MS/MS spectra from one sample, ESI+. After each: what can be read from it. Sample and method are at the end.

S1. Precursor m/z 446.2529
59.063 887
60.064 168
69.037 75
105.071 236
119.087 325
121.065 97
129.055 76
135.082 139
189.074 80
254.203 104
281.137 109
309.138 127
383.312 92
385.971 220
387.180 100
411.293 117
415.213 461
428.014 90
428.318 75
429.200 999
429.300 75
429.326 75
Low-mass fragments fit 129.055 C6H9O3+, 121.065 C8H9O+. It comes off at 34 s.

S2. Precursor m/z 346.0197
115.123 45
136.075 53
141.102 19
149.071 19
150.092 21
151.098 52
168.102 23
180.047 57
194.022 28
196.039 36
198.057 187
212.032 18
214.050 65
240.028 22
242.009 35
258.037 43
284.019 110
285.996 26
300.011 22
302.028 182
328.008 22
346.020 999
Reads as metal adduct ion. (p = 0.55). It comes off at 28 s.

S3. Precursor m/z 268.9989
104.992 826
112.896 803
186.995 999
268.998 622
Reads as salt cluster ion (C6H9O6Na4+). (p = 0.89). It comes off at 23 s.

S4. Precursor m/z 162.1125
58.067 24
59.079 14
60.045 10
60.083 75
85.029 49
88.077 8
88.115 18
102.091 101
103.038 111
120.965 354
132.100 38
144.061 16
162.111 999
Ion formula C7H16NO3+; adduct and structure open. It comes off at 22 s.

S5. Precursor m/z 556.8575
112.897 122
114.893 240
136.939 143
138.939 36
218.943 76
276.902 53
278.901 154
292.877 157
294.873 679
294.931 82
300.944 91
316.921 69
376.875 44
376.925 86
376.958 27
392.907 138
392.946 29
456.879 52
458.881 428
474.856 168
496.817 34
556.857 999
Reads as inorganic or metal-containing ion. (p = 0.80). It comes off at 26 s.

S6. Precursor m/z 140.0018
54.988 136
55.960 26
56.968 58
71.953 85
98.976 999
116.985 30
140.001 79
Reads as inorganic or metal-containing ion. (p = 0.80). It comes off at 5 s.

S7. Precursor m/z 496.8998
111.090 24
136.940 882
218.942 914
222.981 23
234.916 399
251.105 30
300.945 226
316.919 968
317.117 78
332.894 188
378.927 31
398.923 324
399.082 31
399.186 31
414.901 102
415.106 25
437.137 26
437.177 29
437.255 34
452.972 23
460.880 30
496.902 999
Reads as inorganic or metal-containing ion. (p = 0.80). It comes off at 29 s.

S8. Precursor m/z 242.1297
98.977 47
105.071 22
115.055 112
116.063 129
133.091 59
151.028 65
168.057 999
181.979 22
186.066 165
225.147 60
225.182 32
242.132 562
Ranked ion formulas (unconfirmed): C14H16N3O+, score 0.30. Neutral losses: C4H8 to 186.066. Low-mass fragments fit 115.055 C9H7+. It comes off at 33 s.

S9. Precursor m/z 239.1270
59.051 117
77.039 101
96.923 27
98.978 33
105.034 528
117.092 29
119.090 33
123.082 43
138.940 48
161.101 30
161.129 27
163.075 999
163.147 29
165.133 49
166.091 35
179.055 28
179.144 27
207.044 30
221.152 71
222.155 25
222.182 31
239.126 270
Ranked ion formulas (unconfirmed): C13H19O4+, score 0.32. Low-mass fragments fit 77.039 C6H5+. It comes off at 33 s.

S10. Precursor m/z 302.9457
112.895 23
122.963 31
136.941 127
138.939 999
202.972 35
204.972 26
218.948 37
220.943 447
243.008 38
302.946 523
Reads as inorganic or metal-containing ion. (p = 0.80). It comes off at 25 s.

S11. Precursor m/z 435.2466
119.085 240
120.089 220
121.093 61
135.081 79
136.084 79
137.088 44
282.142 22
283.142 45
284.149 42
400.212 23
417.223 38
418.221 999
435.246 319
Ranked ion formulas (unconfirmed): C21H36N2NaO6+, score 0.30. Neutral losses: NH3 to 418.221. Low-mass fragments fit 135.081 C9H11O+, 119.085 C9H11+. It comes off at 38 s.

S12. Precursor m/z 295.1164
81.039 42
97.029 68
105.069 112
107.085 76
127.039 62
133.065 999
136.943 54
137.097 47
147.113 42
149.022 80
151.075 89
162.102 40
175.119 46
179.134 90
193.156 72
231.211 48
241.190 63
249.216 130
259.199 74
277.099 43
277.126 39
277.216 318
Low-mass fragments fit 127.039 C6H7O3+, 107.085 C8H11+, 97.029 C5H5O2+. It comes off at 38 s.

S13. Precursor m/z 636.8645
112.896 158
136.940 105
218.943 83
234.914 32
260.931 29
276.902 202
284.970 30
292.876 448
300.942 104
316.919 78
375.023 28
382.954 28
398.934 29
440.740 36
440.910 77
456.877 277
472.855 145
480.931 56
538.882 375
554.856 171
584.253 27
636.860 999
Reads as inorganic or metal-containing ion. (p = 0.80). It comes off at 26 s.

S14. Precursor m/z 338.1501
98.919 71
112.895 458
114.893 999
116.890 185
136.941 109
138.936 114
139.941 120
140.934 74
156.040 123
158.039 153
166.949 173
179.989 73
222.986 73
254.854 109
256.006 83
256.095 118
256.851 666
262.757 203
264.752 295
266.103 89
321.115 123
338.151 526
Ion formula C19H20N3O3+; adduct and structure open. This scan alone may not settle the call. It comes off at 24 s.

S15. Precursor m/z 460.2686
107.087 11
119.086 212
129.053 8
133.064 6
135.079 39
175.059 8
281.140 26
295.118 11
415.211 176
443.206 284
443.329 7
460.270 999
Best ion formula, uncertain: C26H38NO6+. (p = 0.59). It comes off at 39 s.
Peak assignments: 119.086: C9H11+; 415.211: C24H31O6+ (loss of C2H7N); 460.270: C26H38NO6+ (precursor)

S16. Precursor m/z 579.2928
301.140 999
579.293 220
Best ion formula, uncertain: C32H44NaO8+. This scan alone may not settle the call. (p = 0.82). It comes off at 9 s.
Peak assignments: 301.140: C16H22NaO4+; 579.293: C32H44NaO8+ (precursor)

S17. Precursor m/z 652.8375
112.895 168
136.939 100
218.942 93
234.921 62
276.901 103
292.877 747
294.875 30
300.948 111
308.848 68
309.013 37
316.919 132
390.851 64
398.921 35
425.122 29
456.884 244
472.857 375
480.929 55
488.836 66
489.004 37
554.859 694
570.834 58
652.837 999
Reads as inorganic or metal-containing ion. (p = 0.80). It comes off at 27 s.

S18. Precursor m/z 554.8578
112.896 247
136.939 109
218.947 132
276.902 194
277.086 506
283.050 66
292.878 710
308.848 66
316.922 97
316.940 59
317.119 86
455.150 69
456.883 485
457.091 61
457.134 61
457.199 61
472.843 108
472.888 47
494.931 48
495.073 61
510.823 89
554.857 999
Reads as inorganic or metal-containing ion. (p = 0.80). It comes off at 29 s.

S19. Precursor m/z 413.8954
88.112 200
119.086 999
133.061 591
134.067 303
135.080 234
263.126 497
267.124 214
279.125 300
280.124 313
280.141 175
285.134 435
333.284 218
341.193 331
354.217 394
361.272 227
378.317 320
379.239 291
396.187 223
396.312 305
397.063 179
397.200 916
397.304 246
Low-mass fragments fit 119.086 C9H11+, 88.112 C5H14N+. It comes off at 41 s.

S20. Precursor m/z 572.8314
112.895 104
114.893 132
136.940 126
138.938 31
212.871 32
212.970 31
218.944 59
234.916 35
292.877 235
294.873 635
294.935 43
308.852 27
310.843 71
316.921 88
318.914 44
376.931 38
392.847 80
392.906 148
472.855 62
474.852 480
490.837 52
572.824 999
Reads as inorganic or metal-containing ion. (p = 0.80). It comes off at 26 s.

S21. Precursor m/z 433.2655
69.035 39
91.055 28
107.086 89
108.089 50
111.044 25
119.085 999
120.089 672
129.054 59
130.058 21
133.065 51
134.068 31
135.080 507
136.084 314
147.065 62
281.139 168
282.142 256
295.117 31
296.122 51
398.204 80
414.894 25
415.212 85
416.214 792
Low-mass fragments fit 119.085 C9H11+, 107.086 C8H11+. It comes off at 44 s.

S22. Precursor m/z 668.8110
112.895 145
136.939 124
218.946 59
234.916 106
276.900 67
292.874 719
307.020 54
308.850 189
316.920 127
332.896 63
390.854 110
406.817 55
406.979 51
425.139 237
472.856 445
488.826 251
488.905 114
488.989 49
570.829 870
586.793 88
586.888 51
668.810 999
Reads as inorganic or metal-containing ion. (p = 0.80). It comes off at 27 s.

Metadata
Method: reversed-phase LC-MS QTOF positive mode
Run type: pooled QC
Dataset: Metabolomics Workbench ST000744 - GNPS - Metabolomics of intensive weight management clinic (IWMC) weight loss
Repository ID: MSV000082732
